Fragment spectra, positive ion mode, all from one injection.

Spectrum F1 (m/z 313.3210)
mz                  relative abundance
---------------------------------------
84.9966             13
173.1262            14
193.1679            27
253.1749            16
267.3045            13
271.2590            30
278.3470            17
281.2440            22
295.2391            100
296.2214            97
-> The ion is C19H41N2O+. A better scan would help confirm this. Some main peaks are unassigned, so the spectrum may be mixed. tR 1339 s.

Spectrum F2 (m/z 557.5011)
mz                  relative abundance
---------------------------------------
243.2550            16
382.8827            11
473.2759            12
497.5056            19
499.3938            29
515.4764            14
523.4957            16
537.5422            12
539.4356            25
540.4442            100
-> Ion formula probably C34H66N2NaO2+. Another ion of the same compound would help confirm this. Some main peaks are unassigned, so the spectrum may be mixed. tR 1341 s.

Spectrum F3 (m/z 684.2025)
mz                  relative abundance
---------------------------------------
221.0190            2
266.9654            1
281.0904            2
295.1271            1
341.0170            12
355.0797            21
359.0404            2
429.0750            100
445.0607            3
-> Likely siloxane background ion. A better scan would help confirm this. Estimated probability 0.93. tR 1347 s.

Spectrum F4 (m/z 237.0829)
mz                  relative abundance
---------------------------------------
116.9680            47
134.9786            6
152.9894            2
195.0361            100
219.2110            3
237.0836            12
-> Likely calcium adduct ion: CaC8H21O3S+. Estimated probability 0.93. tR 1354 s.

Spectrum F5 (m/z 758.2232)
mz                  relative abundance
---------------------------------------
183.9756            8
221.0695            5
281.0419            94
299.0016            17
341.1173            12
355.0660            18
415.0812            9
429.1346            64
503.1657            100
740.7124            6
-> Likely siloxane background ion. A better scan would help confirm this. Estimated probability 0.93. tR 1357 s.

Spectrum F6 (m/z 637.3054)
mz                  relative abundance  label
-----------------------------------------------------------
147.1172            1
239.0474            1
337.0243            7                   C11H15O8P2+
393.0871            16                  C15H23O8P2+
469.1187            4                   C21H27O8P2+
525.1812            38                  C25H35O8P2+
581.2435            100                 C29H43O8P2+ (C4H8 lost)
637.3068            13                  precursor
-> Ion formula probably C33H51O8P2+. Another ion of the same compound would help confirm this. Estimated probability 0.68. tR 1359 s.

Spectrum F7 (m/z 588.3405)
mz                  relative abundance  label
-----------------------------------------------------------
152.0068            26                  C3H3N3NaO3+
219.1745            23                  C15H23O+ (*Cc1cc(C(C)(C)C)c(O)c(C(C)(C)C)c1)
241.1564            8                   C15H22NaO+
370.1737            52                  C18H25N3NaO4+
588.3408            100                 precursor
-> Likely CC(C)(C)c1cc(Cn2c(=O)[nH]c(=O)n(Cc3cc(C(C)(C)C)c(O)c(C(C)(C)C)c3)c2=O)cc(C(C)(C)C)c1O (C33H47N3O5, [M+Na]+). Likely class: Benzene and substituted derivatives. Estimated probability 0.75. tR 1360 s.
Possible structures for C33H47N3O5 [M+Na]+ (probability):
CC(C)(C)c1cc(Cn2c(=O)[nH]c(=O)n(Cc3cc(C(C)(C)C)c(O)c(C(C)(C)C)c3)c2=O)cc(C(C)(C)C)c1O 0.75
not listed 0.25

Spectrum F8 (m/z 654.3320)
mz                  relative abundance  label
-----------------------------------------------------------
234.1617            2
386.4480            2
393.0869            9                   C15H23O8P2+
462.8924            2
469.1236            3
509.7708            2
525.1802            24                  C25H35O8P2+
581.2429            100                 C29H43O8P2+ (C4H11N lost)
637.3060            33                  C33H51O8P2+ (NH3 lost)
654.3317            2                   precursor
-> Ion formula probably C33H54NO8P2+. Estimated probability 0.58. tR 1363 s.
Possible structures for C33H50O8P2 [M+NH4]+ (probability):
CC(C)(C)c1ccc(OP2(=O)OCC3(CO2)COP(=O)(Oc2ccc(C(C)(C)C)cc2C(C)(C)C)OC3)c(C(C)(C)C)c1 0.33
not listed 0.67

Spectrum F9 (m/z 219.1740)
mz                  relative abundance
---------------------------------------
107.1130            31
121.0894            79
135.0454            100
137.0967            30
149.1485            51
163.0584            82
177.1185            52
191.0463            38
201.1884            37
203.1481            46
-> Ion formula probably C15H23O+. A better scan would help confirm this. Some main peaks are unassigned, so the spectrum may be mixed. tR 1365 s.

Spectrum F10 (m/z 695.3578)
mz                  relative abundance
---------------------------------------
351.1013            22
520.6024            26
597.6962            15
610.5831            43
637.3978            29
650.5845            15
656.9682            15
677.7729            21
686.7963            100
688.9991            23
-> Ion formula probably C35H57N2O8P2+. Another ion of the same compound would help confirm this. Some main peaks are unassigned, so the spectrum may be mixed. tR 1369 s.

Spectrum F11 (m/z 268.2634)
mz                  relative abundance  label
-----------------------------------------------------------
97.1010             12                  C7H13+
111.1168            7                   C8H15+
114.0913            10                  C6H12NO+
128.1071            8                   C7H14NO+
135.1170            10                  C10H15+
149.1326            10
163.1482            7
233.2266            36                  C17H29+ (H2O + NH3 lost)
251.2372            30                  C17H31O+ (NH3 lost)
268.2636            100                 precursor
-> Probably FA 17:1 amide, C17H33NO, as [M+H]+. Estimated probability 0.81. tR 1373 s.

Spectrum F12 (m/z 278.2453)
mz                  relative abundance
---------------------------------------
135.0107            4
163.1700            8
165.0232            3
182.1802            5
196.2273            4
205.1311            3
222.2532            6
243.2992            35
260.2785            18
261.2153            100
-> Ion formula probably C16H33NNaO+. Another ion of the same compound would help confirm this. tR 1400 s.

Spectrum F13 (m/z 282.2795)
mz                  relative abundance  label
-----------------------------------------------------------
97.1009             4                   C7H13+
111.1168            3                   C8H15+
114.0912            4                   C6H12NO+
128.1070            4                   C7H14NO+
135.1169            4                   C10H15+
142.1227            3                   C8H16NO+
149.1324            3                   C11H17+
247.2439            15
265.2539            14
282.2791            100                 precursor
-> The ion is C18H36NO+. Estimated probability 0.99. tR 1401 s.

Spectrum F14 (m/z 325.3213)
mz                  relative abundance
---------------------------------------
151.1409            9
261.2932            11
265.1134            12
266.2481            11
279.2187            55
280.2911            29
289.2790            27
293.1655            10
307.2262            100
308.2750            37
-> Ion formula probably C20H41N2O+. A better scan would help confirm this. Some main peaks are unassigned, so the spectrum may be mixed. tR 1404 s.

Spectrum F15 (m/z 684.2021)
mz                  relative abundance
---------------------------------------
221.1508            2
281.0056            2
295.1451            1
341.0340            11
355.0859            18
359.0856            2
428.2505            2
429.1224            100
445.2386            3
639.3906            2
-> Likely siloxane background ion. A better scan would help confirm this. Estimated probability 0.93. tR 1416 s.

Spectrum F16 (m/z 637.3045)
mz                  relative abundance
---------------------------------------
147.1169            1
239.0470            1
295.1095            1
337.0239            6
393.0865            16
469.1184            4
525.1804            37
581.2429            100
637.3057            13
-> Mass differences fit C4H8 to 581.2429. Formula candidates: C27H50NaO15+ 0.61. If right, neutral C27H50O15, [M+Na]+. Under C27H50NaO15+: main product ions: 581.2429 C23H42NaO15+, 525.1804 C19H34NaO15+, 393.0865 C11H21O15+, 337.0239 C7H13O15+. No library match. tR 1420 s.

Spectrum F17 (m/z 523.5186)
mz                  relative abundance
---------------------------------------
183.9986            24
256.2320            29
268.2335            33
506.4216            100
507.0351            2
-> Ion formula probably C33H67N2O2+. A better scan would help confirm this. Some main peaks are unassigned, so the spectrum may be mixed. tR 1429 s.

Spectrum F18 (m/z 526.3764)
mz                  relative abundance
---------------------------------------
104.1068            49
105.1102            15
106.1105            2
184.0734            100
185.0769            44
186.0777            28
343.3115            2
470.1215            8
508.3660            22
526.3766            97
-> Ion formula probably C26H55NO7P+. The selected precursor is its M+2 isotope peak. Estimated probability 0.84. tR 1431 s.

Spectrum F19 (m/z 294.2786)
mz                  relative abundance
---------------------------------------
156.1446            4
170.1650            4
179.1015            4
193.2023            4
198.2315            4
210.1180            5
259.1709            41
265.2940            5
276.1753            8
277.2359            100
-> The ion is C19H36NO+. A better scan would help confirm this. Some main peaks are unassigned, so the spectrum may be mixed. tR 1438 s.

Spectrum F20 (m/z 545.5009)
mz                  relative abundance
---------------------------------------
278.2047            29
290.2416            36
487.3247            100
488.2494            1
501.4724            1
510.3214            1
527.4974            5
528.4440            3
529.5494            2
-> Ion formula probably C33H66N2NaO2+. Another ion of the same compound would help confirm this. Some main peaks are unassigned, so the spectrum may be mixed. tR 1440 s.

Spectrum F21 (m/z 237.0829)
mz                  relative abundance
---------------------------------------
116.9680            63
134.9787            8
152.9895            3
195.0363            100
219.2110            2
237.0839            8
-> Likely calcium adduct ion: CaC8H21O3S+. Estimated probability 0.93. tR 1440 s.

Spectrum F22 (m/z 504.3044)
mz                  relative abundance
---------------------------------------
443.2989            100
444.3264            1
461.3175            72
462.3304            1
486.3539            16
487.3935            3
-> The ion is C23H48NNaO7P+. A better scan would help confirm this. tR 1451 s.

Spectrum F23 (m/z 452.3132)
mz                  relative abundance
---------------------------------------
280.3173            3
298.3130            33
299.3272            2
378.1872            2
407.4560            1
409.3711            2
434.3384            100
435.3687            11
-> The ion is C22H47NO6P+. A better scan would help confirm this. Some main peaks are unassigned, so the spectrum may be mixed. tR 1452 s.

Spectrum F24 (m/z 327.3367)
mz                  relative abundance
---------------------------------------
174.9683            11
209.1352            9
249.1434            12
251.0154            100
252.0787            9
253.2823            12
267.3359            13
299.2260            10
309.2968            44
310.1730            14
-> Ion formula probably C20H43N2O+. Another ion of the same compound would help confirm this. Some main peaks are unassigned, so the spectrum may be mixed. tR 1460 s.

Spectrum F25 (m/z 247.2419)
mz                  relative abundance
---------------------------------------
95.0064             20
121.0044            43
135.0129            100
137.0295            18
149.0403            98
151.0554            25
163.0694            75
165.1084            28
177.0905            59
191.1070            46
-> The ion is C18H31+. A better scan would help confirm this. Some main peaks are unassigned, so the spectrum may be mixed. tR 1463 s.

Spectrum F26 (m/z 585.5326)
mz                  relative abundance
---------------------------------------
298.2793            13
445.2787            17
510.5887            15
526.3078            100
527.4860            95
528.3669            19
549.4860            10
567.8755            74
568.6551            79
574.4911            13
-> The ion is C36H70N2NaO2+. Another ion of the same compound would help confirm this. Some main peaks are unassigned, so the spectrum may be mixed. tR 1464 s.

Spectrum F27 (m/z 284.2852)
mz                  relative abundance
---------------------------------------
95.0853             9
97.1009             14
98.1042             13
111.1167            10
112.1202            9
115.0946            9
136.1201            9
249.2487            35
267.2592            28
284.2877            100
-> Mass differences fit NH3 to 267.2592, H2O + NH3 to 249.2487. No confident formula. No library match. tR 1464 s.

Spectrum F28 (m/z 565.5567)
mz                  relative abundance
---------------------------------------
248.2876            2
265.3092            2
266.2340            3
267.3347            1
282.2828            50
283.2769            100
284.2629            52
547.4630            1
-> Ion formula probably C36H71N2O2+. The selected precursor is its M+2 isotope peak. tR 1466 s.

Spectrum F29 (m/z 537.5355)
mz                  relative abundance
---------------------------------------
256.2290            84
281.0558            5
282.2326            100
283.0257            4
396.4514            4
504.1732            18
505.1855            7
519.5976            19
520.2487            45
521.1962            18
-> Ion formula probably C34H69N2O2+. A better scan would help confirm this. tR 1474 s.

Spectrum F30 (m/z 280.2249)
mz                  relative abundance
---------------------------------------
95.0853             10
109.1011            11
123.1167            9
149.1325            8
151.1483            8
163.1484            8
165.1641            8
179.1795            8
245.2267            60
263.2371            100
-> Small ions: 95.0853 C7H11+. No confident formula. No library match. tR 1477 s.

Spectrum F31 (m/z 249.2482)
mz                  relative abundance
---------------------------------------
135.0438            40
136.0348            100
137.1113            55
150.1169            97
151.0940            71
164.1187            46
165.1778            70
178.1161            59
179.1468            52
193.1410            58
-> No confident formula. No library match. tR 1486 s.

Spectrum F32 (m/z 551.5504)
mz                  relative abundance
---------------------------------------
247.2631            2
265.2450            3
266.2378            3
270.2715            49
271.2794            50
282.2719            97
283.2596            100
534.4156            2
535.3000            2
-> The ion is C35H71N2O2+. A better scan would help confirm this. Some main peaks are unassigned, so the spectrum may be mixed. tR 1508 s.

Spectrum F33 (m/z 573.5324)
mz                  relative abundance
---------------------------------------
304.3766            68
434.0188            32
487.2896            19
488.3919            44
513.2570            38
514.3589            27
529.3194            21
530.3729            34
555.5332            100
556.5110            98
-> The ion is C35H70N2NaO2+. Another ion of the same compound would help confirm this. Some main peaks are unassigned, so the spectrum may be mixed. tR 1511 s.

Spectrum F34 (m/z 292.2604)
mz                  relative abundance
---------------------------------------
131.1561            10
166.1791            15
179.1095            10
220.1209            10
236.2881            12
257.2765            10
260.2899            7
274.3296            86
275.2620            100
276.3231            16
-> Ion formula probably C17H35NNaO+. Another ion of the same compound would help confirm this. tR 1513 s.

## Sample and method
Species: Homo sapiens
Mass spectrometer: LTQ Orbitrap Velos
Preparation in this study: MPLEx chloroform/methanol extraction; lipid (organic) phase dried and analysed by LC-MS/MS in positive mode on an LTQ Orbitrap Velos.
Treatment: MERS-CoV expressing RFP infection
Method: lipidomics, positive mode
Time: 3 hours
Material: Calu-3 2B4 cells
Project: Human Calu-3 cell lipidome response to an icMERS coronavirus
